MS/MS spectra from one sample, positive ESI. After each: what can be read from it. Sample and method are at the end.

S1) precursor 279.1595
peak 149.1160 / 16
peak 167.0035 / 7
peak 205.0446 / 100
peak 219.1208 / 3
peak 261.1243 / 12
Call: Ion formula C16H23O4+; adduct and structure open. A better scan would help confirm this. Some main peaks are unassigned, so the spectrum may be mixed. Retention 14.7 min.

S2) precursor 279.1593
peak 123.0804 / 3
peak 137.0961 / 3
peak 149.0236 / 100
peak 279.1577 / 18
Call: Likely Dibutyl phthalate, CCCCOC(=O)c1ccccc1C(=O)OCCCC or a close isomer (C16H22O4, [M+H]+). Likely class: Benzene and substituted derivatives. Retention 14.5 min.
Candidates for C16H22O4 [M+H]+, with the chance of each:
Dibutyl phthalate, CCCCOC(=O)c1ccccc1C(=O)OCCCC: 0.78
not listed: 0.22
Peaks:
149.0236 C8H5O3+ (C8H18O lost)
279.1577 C16H23O4+ (precursor)

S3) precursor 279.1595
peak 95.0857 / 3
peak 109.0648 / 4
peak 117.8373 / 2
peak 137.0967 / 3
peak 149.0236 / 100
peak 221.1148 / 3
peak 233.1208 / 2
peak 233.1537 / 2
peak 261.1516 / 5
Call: C16H23O4+; most likely C16H22O4 as [M+H]+. No structure assigned. Likely class: Benzene and substituted derivatives. Retention 14.7 min.
Candidates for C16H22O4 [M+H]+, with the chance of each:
Dibutyl phthalate, CCCCOC(=O)c1ccccc1C(=O)OCCCC: 0.30
Diisobutyl phthalate, CC(C)COC(=O)c1ccccc1C(=O)OCC(C)C: 0.11
MEHP, CCCCC(CC)COC(=O)c1ccccc1C(=O)O: 0.07
Octyl hydrogen phthalate, CCCCCCCCOC(=O)c1ccccc1C(=O)O: 0.05
not listed: 0.47
Peaks:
149.0236 C8H5O3+ (C8H18O lost)

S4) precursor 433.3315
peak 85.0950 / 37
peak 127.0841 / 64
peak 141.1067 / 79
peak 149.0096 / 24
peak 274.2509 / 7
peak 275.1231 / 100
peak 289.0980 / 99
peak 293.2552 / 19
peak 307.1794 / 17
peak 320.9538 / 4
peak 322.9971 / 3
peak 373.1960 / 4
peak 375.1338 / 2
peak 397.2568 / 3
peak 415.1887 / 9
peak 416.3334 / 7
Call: Best ion formula, uncertain: C27H45O4+. A better scan would help confirm this. Some main peaks are unassigned, so the spectrum may be mixed. Retention 14.7 min.

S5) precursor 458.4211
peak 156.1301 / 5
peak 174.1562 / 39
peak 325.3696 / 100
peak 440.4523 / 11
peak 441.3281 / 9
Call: Best ion formula, uncertain: C27H56NO4+. A better scan would help confirm this. Retention 14.8 min.

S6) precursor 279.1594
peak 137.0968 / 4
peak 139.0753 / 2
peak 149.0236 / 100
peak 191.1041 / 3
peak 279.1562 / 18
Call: [M+H]+ of C16H22O4; a weak lead is Dibutyl phthalate, CCCCOC(=O)c1ccccc1C(=O)OCCCC or something close to it. Likely class: Benzene and substituted derivatives. Retention 14.9 min.
Candidates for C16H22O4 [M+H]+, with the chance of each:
Dibutyl phthalate, CCCCOC(=O)c1ccccc1C(=O)OCCCC: 0.52
Diisobutyl phthalate, CC(C)COC(=O)c1ccccc1C(=O)OCC(C)C: 0.06
Octyl hydrogen phthalate, CCCCCCCCOC(=O)c1ccccc1C(=O)O: 0.05
not listed: 0.37
Peaks:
137.0968 C9H13O+ (C7H10O3 lost)
149.0236 C8H5O3+ (C8H18O lost)
279.1562 C16H23O4+ (precursor)

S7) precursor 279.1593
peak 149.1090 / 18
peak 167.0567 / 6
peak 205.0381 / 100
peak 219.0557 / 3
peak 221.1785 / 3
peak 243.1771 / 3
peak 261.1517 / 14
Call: Ion formula C16H23O4+; adduct and structure open. A better scan would help confirm this. Some main peaks are unassigned, so the spectrum may be mixed. Retention 14.5 min.

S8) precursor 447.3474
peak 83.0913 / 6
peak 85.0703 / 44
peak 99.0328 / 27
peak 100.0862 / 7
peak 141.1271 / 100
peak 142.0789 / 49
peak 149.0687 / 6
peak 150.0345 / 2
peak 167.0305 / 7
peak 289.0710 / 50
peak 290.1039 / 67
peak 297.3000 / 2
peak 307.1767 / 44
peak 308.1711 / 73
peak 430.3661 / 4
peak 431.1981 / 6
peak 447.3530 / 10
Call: Best ion formula, uncertain: C28H47O4+. Some main peaks are unassigned, so the spectrum may be mixed. Retention 14.7 min.

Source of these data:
Species: Homo sapiens
Instrument: LTQ Velos ETD
Preparation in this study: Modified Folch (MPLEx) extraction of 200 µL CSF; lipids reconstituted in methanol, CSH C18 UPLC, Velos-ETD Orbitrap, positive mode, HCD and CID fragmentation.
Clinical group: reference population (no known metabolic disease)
Material: cerebrospinal fluid
Method: lipidomics LC-MS/MS positive mode
Project: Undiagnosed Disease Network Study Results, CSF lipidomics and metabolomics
